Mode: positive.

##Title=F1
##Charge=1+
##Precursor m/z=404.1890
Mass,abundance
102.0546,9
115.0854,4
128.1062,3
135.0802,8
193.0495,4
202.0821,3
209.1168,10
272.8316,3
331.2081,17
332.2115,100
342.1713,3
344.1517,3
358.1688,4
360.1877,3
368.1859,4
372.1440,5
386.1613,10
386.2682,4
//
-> Low-mass fragments fit 135.0802 C9H11O+, 102.0546 C4H8NO2+. No confident formula. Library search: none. RT 595 s.

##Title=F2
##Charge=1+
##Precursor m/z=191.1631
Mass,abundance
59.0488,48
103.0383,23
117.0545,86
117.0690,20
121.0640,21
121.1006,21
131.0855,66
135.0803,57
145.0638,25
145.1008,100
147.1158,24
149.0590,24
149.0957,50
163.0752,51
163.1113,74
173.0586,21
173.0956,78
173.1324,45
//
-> Composition C10H23O3+; not identified further. Another ion of the same compound would help confirm this. RT 591 s.

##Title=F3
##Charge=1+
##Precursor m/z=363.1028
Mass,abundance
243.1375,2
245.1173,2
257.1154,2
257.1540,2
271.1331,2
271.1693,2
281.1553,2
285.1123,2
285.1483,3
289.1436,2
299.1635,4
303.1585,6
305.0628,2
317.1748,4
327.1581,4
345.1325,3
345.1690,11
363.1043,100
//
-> Composition C16H20NaO8+; not identified further. Another ion of the same compound would help confirm this. RT 601 s.

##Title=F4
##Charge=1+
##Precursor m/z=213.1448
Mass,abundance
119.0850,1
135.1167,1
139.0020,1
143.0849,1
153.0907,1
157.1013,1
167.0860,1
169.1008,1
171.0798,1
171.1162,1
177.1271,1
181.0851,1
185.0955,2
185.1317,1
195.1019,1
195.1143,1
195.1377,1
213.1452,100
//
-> Best ion formula, uncertain: C10H22NaO3+. Another ion of the same compound would help confirm this. RT 604 s.

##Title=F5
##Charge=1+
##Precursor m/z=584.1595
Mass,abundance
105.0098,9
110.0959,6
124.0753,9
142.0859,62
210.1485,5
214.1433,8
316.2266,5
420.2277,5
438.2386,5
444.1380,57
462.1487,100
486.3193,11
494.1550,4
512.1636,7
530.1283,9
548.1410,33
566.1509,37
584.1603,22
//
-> Neutral losses: H2O to 566.1509, 2 H2O to 548.1410. Low-mass fragments fit 142.0859 C7H12NO2+, 124.0753 C7H10NO+, 110.0959 C7H12N+. No confident formula. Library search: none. RT 596 s.

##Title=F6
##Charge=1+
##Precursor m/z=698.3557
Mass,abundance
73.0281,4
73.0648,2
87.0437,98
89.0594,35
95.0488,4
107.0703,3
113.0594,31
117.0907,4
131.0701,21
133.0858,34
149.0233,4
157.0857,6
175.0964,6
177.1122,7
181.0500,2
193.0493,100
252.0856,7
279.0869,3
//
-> C31H56NO16+; most likely C31H52O16 as [M+NH4]+. No structure assigned. Class: Benzene and substituted derivatives. Estimated probability 0.89. RT 607 s.
Peak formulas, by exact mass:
252.0856 C12H14NO5+
193.0493 C10H9O4+
177.1122 C8H17O4+
175.0964 C8H15O4+
157.0857 C8H13O3+
149.0233 C8H5O3+
133.0858 C6H13O3+
131.0701 C6H11O3+
117.0907 C6H13O2+
113.0594 C6H9O2+
95.0488 C6H7O+
89.0594 C4H9O2+
87.0437 C4H7O2+
73.0281 C3H5O2+

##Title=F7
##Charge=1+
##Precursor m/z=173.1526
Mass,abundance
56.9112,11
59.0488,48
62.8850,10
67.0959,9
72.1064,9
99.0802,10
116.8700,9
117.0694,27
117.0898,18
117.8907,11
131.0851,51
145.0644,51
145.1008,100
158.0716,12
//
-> Composition C10H21O2+; not identified further. RT 594 s.

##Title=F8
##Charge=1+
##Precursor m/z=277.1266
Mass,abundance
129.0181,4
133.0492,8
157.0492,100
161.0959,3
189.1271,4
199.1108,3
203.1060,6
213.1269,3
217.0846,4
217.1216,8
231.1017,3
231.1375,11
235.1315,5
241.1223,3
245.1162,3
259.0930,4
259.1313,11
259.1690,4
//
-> [M+H]+ of C12H20O7; probably Triethyl citrate, CCOC(=O)CC(O)(CC(=O)OCC)C(=O)OCC or a near isomer. Estimated probability 0.78. RT 599 s.
Chance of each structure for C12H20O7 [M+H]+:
Triethyl citrate, CCOC(=O)CC(O)(CC(=O)OCC)C(=O)OCC: 0.45
diethyl 3-hydroxy-3-(2-methoxyacetyl)pentanedioate, CCOC(=O)CC(O)(CC(=O)OCC)C(=O)COC: 0.03
none of these: 0.52
Peak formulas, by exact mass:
157.0492 C7H9O4+ (C5H12O3 lost)
133.0492 C5H9O4+ (C7H12O3 lost)

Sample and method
Source given for the study: environmental samples
Acquired on: LTQ Orbitrap Elite
Study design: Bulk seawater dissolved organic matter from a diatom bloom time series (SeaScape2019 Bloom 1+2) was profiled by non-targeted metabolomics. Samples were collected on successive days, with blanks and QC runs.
Sample metadata: extract: solid phase extraction, PPL 200 mg; material: bulk seawater dissolved organic matter
Title: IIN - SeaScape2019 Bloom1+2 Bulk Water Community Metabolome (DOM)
